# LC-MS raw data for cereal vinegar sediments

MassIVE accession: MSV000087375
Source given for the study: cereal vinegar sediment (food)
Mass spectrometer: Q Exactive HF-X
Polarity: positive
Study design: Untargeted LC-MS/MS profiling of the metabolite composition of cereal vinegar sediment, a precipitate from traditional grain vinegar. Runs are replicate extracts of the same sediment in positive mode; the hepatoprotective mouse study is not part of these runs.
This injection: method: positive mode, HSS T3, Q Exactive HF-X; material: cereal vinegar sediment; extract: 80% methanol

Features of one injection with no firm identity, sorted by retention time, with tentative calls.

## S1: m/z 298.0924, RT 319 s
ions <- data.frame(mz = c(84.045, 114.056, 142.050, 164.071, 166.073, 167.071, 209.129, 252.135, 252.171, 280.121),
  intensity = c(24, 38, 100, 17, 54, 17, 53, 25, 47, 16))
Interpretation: Likely formula C13H15NO7 ([M+H]+, ion C13H16NO7+). Confidence 0.85.
Peak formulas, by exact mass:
167.071 C9H11O3+
164.071 C9H10NO2+
142.050 C6H8NO3+
114.056 C5H8NO2+
84.045 C4H6NO+

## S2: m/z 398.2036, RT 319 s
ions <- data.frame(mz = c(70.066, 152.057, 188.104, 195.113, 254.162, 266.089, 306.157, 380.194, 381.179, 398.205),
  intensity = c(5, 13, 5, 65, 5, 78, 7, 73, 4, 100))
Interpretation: Tentative composition C17H28N5O6+. This spectrum alone may not be enough to confirm it. Confidence 0.59.
Peak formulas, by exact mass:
398.205 C17H28N5O6+ precursor
381.179 C17H25N4O6+ loss of NH3
380.194 C17H26N5O5+ loss of H2O
306.157 C14H20N5O3+ loss of C3H8O3
266.089 C10H12N5O4+
254.162 C11H20N5O2+
195.113 C10H15N2O2+
188.104 C7H14N3O3+
152.057 C5H6N5O+
70.066 C4H8N+

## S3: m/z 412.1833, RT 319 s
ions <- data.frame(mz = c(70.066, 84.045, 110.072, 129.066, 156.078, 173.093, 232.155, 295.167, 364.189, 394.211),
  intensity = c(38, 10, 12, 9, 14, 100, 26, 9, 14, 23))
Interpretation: Low-mass fragments fit 173.093 C7H13N2O3+, 156.078 C6H10N3O2+, 129.066 C5H9N2O2+, 110.072 C5H8N3+, 84.045 C4H6NO+, 70.066 C4H8N+. No confident formula. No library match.

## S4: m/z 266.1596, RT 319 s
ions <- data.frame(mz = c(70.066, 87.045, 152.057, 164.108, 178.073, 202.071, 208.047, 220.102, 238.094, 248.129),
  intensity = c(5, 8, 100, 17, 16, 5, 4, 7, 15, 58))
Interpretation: Tentative composition C11H24NO6+. This spectrum alone may not be enough to confirm it.

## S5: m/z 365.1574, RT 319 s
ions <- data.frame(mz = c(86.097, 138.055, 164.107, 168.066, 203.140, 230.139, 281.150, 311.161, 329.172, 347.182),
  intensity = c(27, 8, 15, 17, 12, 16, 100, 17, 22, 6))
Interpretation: Low-mass fragments fit 168.066 C8H10NO3+, 164.107 C10H14NO+, 138.055 C7H8NO2+, 86.097 C5H12N+. No confident formula. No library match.

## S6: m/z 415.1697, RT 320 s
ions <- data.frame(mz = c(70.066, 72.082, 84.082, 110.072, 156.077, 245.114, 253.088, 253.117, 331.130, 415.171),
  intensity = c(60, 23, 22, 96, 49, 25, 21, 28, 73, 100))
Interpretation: Tentative composition C18H27N2O9+. Another ion of the same compound would help confirm this. Confidence 0.54.
Peak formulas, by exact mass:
415.171 C18H27N2O9+ precursor
331.130 C17H19N2O5+ loss of CH8O4
253.088 C16H13O3+
245.114 C10H17N2O5+
84.082 C5H10N+
72.082 C4H10N+
70.066 C4H8N+

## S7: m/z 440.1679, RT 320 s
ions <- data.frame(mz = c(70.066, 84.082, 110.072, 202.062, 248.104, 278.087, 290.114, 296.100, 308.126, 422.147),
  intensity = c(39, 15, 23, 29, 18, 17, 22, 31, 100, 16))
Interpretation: Low-mass fragments fit 110.072 C5H8N3+, 84.082 C5H10N+, 70.066 C4H8N+. No confident formula. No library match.

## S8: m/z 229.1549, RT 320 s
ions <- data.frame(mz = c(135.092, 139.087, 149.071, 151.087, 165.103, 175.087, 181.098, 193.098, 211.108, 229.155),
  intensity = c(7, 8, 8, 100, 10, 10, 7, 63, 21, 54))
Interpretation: Likely formula C11H20N2O3 ([M+H]+, ion C11H21N2O3+). This scan alone may not settle the call. Confidence 0.73.
Peak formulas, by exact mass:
229.155 C11H21N2O3+ precursor
181.098 C9H13N2O2+ loss of C2H8O
165.103 C9H13N2O+ loss of C2H8O2
151.087 C8H11N2O+ loss of C3H10O2
149.071 C8H9N2O+ loss of C3H12O2
139.087 C7H11N2O+ loss of C4H10O2
135.092 C8H11N2+ loss of C3H10O3
